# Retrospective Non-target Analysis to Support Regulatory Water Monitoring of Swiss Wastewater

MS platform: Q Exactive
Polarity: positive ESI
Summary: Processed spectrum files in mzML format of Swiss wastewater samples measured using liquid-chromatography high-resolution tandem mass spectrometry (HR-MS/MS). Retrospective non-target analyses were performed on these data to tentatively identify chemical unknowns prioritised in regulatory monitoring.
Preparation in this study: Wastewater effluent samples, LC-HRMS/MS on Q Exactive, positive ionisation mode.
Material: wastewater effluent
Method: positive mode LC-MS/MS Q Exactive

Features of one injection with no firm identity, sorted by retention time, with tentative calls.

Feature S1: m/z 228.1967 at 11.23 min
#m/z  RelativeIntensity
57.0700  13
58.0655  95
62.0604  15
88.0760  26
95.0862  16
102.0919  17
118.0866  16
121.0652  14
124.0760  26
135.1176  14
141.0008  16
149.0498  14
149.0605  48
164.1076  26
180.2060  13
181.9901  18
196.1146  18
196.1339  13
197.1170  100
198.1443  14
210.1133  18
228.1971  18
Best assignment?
Tentative composition C13H26NO2+.

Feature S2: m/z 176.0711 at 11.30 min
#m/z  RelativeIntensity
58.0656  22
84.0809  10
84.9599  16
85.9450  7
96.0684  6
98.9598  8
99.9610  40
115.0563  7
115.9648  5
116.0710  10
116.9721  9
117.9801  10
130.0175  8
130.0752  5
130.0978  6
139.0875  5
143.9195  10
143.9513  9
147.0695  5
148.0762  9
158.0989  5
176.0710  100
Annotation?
Tentative composition C10H10NO2+. This spectrum alone may not be enough to confirm it.

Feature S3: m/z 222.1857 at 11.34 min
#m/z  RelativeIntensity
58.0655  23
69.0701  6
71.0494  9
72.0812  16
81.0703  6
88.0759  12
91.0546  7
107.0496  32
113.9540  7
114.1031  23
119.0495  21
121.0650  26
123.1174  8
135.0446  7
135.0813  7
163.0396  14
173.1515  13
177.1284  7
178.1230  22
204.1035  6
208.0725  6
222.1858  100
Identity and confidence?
Tentatively Tapentadol, CCC(c1cccc(O)c1)C(C)CN(C)C (C14H23NO, [M+H]+). Likely class: Benzene and substituted derivatives. (p = 0.55).
Ranked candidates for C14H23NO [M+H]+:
Tapentadol, CCC(c1cccc(O)c1)C(C)CN(C)C: 0.55
none of these: 0.45
Peak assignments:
58.0655: C3H8N+
69.0701: C5H9+
71.0494: C4H7O+
72.0812: C4H10N+
81.0703: C6H9+
88.0759: C4H10NO+
91.0546: C7H7+
107.0496: C7H7O+
119.0495: C8H7O+
121.0650: C8H9O+
123.1174: C9H15+ loss of C5H9NO
135.0813: C9H11O+ loss of C5H13N
177.1284: C12H17O+ loss of C2H7N
178.1230: C11H16NO+ loss of C3H8
222.1858: C14H24NO+ (precursor)

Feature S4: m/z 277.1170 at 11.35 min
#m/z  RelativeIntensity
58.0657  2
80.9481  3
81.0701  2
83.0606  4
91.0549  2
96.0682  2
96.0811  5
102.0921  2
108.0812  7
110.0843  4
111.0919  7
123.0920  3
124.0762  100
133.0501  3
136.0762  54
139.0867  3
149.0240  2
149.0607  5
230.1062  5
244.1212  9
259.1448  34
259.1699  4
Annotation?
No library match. Formula: undetermined. Low-mass fragments fit 136.0762 C8H10NO+, 124.0762 C7H10NO+, 111.0919 C6H11N2+, 108.0812 C7H10N+. Commonly read as 136.0762 (tyrosine immonium), though other structures fit.

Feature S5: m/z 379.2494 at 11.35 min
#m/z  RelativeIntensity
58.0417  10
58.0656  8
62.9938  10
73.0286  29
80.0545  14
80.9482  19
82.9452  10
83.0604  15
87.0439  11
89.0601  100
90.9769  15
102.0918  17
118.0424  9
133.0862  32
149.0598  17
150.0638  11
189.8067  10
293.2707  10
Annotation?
Tentative composition C22H35O5+. (p = 0.76).
Peak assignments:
73.0286: C3H5O2+
87.0439: C4H7O2+
149.0598: C9H9O2+

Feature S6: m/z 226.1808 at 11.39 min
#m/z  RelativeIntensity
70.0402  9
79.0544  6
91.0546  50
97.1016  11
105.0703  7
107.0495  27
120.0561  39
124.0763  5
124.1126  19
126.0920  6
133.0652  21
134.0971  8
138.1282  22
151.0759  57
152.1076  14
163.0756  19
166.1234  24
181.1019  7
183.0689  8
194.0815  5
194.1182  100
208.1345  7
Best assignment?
Tentative composition C13H24NO2+. This spectrum alone may not be enough to confirm it.

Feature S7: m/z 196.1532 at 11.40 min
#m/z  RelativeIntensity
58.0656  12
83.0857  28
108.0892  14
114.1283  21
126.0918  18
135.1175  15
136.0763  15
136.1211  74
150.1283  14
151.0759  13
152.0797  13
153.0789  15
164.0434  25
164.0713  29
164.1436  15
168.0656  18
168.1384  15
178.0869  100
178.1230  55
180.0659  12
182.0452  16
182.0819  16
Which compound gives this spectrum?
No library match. Formula: undetermined.

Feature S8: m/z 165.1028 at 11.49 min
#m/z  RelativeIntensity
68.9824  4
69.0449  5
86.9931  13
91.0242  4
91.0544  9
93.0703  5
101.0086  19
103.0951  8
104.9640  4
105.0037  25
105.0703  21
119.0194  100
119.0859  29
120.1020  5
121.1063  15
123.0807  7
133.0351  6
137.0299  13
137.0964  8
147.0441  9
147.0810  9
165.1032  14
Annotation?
The ion is C9H13N2O+. A better scan would help confirm this.

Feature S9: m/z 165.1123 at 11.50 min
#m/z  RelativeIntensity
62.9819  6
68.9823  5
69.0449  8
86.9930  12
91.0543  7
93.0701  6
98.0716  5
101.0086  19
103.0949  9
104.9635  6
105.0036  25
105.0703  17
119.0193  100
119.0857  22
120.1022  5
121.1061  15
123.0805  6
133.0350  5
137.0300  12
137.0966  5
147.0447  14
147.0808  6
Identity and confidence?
Tentative composition C7H17O4+. This spectrum alone may not be enough to confirm it. Much of the strong signal is not assigned to this ion.

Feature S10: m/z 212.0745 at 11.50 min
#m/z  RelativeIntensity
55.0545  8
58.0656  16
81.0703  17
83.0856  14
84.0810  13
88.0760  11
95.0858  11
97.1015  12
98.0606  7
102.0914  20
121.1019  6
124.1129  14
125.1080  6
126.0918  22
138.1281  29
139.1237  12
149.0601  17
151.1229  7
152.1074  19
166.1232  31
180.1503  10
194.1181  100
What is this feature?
The ion is C10H14NO2S+. A better scan would help confirm this.

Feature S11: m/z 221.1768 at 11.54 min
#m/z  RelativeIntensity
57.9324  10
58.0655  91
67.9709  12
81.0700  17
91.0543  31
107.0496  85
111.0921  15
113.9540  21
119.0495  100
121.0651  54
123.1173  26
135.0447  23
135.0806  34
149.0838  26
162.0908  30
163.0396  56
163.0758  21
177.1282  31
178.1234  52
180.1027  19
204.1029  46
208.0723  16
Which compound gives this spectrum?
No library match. Formula: undetermined. Low-mass fragments fit 111.0921 C6H11N2+, 58.0655 C3H8N+.

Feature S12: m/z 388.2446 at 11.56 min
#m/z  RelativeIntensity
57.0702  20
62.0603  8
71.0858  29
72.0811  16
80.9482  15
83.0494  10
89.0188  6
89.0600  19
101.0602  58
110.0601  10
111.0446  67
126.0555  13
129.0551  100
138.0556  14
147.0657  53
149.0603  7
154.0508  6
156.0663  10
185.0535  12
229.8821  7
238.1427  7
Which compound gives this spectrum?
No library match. Formula candidates: C18H34N3O6+ 0.09. Low-mass fragments fit 156.0663 C7H10NO3+, 154.0508 C7H8NO3+, 147.0657 C6H11O4+, 138.0556 C7H8NO2+, 129.0551 C6H9O3+, 126.0555 C6H8NO2+, 111.0446 C6H7O2+, 110.0601 C6H8NO+, 101.0602 C5H9O2+, 89.0600 C4H9O2+, 83.0494 C5H7O+, 72.0811 C4H10N+, 71.0858 C5H11+, 62.0603 C2H8NO+, 57.0702 C4H9+. Commonly read as 89.0600 (polyethylene glycol unit), though other structures fit.

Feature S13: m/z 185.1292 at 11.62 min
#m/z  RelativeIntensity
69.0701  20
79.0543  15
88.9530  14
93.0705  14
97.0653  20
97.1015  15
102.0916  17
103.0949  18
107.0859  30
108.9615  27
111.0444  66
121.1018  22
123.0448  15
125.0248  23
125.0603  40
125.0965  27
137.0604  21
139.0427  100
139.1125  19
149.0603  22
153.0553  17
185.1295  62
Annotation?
Tentative composition C9H17N2O2+. A better scan would help confirm this. (p = 0.87).
Peak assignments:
69.0701: C5H9+
79.0543: C6H7+
93.0705: C7H9+ loss of C2H8N2O2
97.0653: C6H9O+ loss of C3H8N2O
97.1015: C7H13+ loss of C2H4N2O2
102.0916: C5H12NO+ loss of C4H5NO
107.0859: C8H11+ loss of CH6N2O2
111.0444: C6H7O2+ loss of C3H10N2
125.0603: C7H9O2+ loss of C2H8N2
125.0965: C8H13O+ loss of CH4N2O
185.1295: C9H17N2O2+ (precursor)

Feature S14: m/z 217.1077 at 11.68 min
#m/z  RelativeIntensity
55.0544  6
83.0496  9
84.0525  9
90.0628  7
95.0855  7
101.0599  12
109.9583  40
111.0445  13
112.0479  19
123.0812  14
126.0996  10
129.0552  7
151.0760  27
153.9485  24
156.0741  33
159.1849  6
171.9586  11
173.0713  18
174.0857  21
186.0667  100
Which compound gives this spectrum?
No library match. Formula: undetermined. Low-mass fragments fit 151.0760 C9H11O2+, 129.0552 C6H9O3+, 123.0812 C8H11O+, 111.0445 C6H7O2+, 101.0599 C5H9O2+, 95.0855 C7H11+, 83.0496 C5H7O+, 55.0544 C4H7+.

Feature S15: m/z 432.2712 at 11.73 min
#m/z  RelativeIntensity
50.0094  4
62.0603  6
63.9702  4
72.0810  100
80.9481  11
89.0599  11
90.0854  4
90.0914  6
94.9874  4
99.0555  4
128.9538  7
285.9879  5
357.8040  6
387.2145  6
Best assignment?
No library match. Formula candidates: C20H38N3O7+ 0.35. Low-mass fragments fit 90.0914 C4H12NO+, 89.0599 C4H9O2+, 72.0810 C4H10N+, 62.0603 C2H8NO+.

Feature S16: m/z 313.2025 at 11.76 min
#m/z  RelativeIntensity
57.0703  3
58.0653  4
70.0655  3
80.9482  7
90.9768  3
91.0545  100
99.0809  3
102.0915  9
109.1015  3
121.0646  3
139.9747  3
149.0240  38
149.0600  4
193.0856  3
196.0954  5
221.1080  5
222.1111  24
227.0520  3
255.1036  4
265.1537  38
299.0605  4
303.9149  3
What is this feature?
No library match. Formula: undetermined. Low-mass fragments fit 102.0915 C5H12NO+, 91.0545 C7H7+. Commonly read as 91.0545 (benzyl or tropylium), though other structures fit.

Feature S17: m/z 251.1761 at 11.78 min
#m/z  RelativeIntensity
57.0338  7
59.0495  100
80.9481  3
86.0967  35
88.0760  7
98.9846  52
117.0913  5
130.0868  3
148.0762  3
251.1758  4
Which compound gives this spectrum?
Tentative composition C14H23N2O2+. (p = 0.62).
Peak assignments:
57.0338: C3H5O+
59.0495: C3H7O+
86.0967: C5H12N+
88.0760: C4H10NO+
117.0913: C6H13O2+
251.1758: C14H23N2O2+ (precursor)

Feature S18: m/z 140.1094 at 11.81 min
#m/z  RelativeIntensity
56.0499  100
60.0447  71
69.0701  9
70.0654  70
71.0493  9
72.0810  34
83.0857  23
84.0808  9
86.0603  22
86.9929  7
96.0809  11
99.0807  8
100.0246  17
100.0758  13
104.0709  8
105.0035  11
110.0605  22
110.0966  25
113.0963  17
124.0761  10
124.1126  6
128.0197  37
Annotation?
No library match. Formula: undetermined. Low-mass fragments fit 124.1126 C8H14N+, 124.0761 C7H10NO+, 110.0605 C6H8NO+, 56.0499 C3H6N+.

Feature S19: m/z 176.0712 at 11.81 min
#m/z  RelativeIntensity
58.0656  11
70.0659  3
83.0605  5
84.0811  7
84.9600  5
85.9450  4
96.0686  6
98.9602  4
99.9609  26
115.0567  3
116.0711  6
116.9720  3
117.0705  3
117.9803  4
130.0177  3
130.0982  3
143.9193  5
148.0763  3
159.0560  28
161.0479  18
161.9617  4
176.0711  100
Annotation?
Tentative composition C10H10NO2+. This spectrum alone may not be enough to confirm it.

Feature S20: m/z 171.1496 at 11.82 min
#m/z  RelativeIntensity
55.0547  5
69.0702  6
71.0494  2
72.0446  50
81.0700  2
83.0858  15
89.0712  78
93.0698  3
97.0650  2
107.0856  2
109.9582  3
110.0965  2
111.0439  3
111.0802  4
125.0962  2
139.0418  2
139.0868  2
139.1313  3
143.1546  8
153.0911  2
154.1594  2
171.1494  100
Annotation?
Tentatively 3-Cyclohexyl-1,1-dimethylurea, CN(C)C(=O)NC1CCCCC1 (C9H18N2O, [M+H]+). (p = 0.63).
Ranked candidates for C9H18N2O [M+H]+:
3-Cyclohexyl-1,1-dimethylurea, CN(C)C(=O)NC1CCCCC1: 0.63
none of these: 0.37
Peak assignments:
55.0547: C4H7+
69.0702: C5H9+
72.0446: C3H6NO+ loss of C6H13N
83.0858: C6H11+ loss of C3H8N2O
89.0712: C3H9N2O+ loss of C6H10
93.0698: C7H9+ loss of C2H10N2O
111.0802: C7H11O+ loss of C2H8N2
143.1546: C8H19N2+ loss of CO
171.1494: C9H19N2O+ (precursor)

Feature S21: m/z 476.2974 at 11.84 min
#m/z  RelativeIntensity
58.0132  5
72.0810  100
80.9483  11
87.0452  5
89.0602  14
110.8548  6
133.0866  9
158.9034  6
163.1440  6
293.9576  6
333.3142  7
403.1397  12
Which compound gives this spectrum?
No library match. Formula: undetermined. Low-mass fragments fit 133.0866 C6H13O3+, 89.0602 C4H9O2+, 72.0810 C4H10N+.

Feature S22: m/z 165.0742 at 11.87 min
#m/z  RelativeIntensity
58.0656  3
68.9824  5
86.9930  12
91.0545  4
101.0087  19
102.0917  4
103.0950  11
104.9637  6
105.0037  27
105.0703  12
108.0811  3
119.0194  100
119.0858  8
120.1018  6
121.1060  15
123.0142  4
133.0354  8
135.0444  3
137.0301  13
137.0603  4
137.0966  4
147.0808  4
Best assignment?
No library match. Formula: undetermined. Low-mass fragments fit 119.0858 C9H11+, 105.0703 C8H9+.
